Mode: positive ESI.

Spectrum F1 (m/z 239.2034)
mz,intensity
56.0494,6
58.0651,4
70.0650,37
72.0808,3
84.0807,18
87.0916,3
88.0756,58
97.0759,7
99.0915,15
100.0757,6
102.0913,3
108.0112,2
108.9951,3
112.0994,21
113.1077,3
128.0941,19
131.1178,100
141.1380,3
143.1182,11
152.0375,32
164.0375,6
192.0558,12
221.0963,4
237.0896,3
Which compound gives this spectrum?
Unassigned. The spectrum may be mixed. Elutes at 9.8 min. CE 50.

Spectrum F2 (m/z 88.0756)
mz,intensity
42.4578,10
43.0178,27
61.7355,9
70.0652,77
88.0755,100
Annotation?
Composition C4H10NO+; not identified further. May be an in-source fragment. Elutes at 9.8 min. CE 50.
Annotated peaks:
m/z 88.0755 C4H10NO+ (precursor)
m/z 70.0652 C4H8N+
m/z 43.0178 C2H3O+

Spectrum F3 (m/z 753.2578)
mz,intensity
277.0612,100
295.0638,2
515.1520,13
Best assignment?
Ranked ion formulas (unconfirmed): C34H42N4NaO14+ (100% of fragment height). Elutes at 9.8 min. CE 50.

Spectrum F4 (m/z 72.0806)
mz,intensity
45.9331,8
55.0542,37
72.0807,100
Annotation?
Composition C4H10N+; not identified further. This scan alone may not settle the call. Elutes at 9.8 min. CE 50.
Annotated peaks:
m/z 72.0807 C4H10N+ (precursor)
m/z 55.0542 C4H7+

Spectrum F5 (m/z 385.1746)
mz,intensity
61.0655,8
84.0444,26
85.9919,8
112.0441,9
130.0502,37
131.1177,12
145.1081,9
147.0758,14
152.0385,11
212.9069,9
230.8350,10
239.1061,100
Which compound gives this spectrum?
Low-mass fragments fit 145.1081 C5H13N4O+, 131.1177 C6H15N2O+, 130.0502 C5H8NO3+, 84.0444 C4H6NO+. Often a marker: 84.0444 (glutamate or glutamine fragment); isomers are possible. Elutes at 9.8 min. CE 50.

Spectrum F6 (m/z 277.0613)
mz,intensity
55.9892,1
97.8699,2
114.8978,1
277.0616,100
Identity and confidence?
Composition C8H18KN2O4S+; not identified further. This ion alone may not settle the call. Elutes at 9.8 min. CE 50.

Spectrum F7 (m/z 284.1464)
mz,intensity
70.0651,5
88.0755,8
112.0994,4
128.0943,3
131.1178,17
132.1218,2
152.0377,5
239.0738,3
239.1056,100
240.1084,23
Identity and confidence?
Low-mass fragments fit 131.1178 C6H15N2O+, 88.0755 C4H10NO+. The spectrum may be mixed. Elutes at 9.8 min. CE 50.

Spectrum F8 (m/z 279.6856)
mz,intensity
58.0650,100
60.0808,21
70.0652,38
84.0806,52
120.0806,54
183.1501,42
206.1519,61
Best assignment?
Low-mass fragments fit 70.0652 C4H8N+, 60.0808 C3H10N+, 58.0650 C3H8N+. Often a marker: 70.0652 (proline immonium); isomers are possible. Elutes at 9.8 min. CE 50.

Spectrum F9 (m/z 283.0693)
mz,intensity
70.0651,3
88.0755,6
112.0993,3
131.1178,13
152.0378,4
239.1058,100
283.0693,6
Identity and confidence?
Low-mass fragments fit 131.1178 C6H15N2O+, 88.0755 C4H10NO+. The spectrum may be mixed. Elutes at 9.8 min. CE 50.

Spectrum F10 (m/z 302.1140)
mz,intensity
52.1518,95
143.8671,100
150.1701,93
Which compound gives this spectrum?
Composition C10H21N3NaO4S+; not identified further. This ion alone may not settle the call. Some main peaks are unassigned, so the spectrum may be mixed. Elutes at 9.8 min. CE 50.

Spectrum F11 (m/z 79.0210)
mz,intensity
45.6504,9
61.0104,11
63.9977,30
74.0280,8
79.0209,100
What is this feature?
Likely formula C2H6OS ([M+H]+, ion C2H7OS+). Elutes at 9.8 min. CE 50.
Chance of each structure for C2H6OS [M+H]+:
43% Dimethyl sulfoxide, C[S+](C)[O-]
7% 2-Mercaptoethanol, OCCS
5% 1-sulfanylethanol, CC(O)S
45% other
Annotated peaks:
m/z 79.0209 C2H7OS+ (precursor)
m/z 61.0104 C2H5S+

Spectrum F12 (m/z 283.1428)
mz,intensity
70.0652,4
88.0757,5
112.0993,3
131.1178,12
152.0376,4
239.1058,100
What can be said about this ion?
Ranked ion formulas (unconfirmed): C17H19N2O2+ (84% of fragment height); C9H23N4O4S+ (95% of fragment height). Low-mass fragments fit 131.1178 C6H15N2O+, 88.0757 C4H10NO+. Elutes at 9.8 min. CE 50.

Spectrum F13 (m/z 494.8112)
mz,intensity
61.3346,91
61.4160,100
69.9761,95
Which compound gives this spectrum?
Likely inorganic or metal-containing ion. This scan alone may not settle the call. Elutes at 9.8 min. CE 50.

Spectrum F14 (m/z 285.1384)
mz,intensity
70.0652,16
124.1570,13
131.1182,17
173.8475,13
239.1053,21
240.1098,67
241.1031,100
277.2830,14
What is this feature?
Low-mass fragments fit 131.1182 C6H15N2O+, 70.0652 C4H8N+. Often a marker: 70.0652 (proline immonium); isomers are possible. The spectrum may be mixed. Elutes at 9.8 min. CE 50.

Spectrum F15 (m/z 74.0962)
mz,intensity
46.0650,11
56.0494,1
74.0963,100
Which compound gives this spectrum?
Composition C4H12N+; not identified further. Class: Organonitrogen compounds. May be an in-source fragment. Elutes at 9.8 min. CE 50.
Annotated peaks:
m/z 74.0963 C4H12N+ (precursor)
m/z 46.0650 C2H8N+

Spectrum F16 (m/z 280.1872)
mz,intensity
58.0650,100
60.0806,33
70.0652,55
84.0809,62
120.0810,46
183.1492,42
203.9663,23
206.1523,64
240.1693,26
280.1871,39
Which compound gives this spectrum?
Low-mass fragments fit 84.0809 C5H10N+, 70.0652 C4H8N+, 60.0806 C3H10N+, 58.0650 C3H8N+. Often a marker: 84.0809 (lysine or pipecolate immonium), 70.0652 (proline immonium); isomers are possible. Elutes at 9.8 min. CE 50.

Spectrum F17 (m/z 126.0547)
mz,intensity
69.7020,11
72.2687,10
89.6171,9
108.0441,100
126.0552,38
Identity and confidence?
Composition C6H8NO2+; not identified further. This scan alone may not settle the call. Elutes at 9.8 min. CE 50.
Annotated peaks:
m/z 126.0552 C6H8NO2+ (precursor)
m/z 108.0441 C6H6NO+

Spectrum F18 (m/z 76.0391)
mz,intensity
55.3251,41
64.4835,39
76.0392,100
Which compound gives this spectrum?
Tentative composition C2H6NO2+. This scan alone may not settle the call. Elutes at 9.8 min. CE 50.

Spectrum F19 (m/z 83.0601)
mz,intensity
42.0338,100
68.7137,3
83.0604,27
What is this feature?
Composition C4H7N2+; not identified further. This scan alone may not settle the call. Elutes at 9.8 min. CE 50.
Annotated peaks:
m/z 83.0604 C4H7N2+ (precursor)
m/z 42.0338 C2H4N+

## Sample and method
Source: Homo sapiens (uninfected)
MS platform: Thermo Orbitrap Exploris 240
Run details: material: red blood cells; time: 12 h; health: uninfected; treatment: vehicle (DMSO); chromatography: HILIC; Atlantis Premier BEH Z-HILIC (100 x 2.1mm, 1.7um)
Dataset: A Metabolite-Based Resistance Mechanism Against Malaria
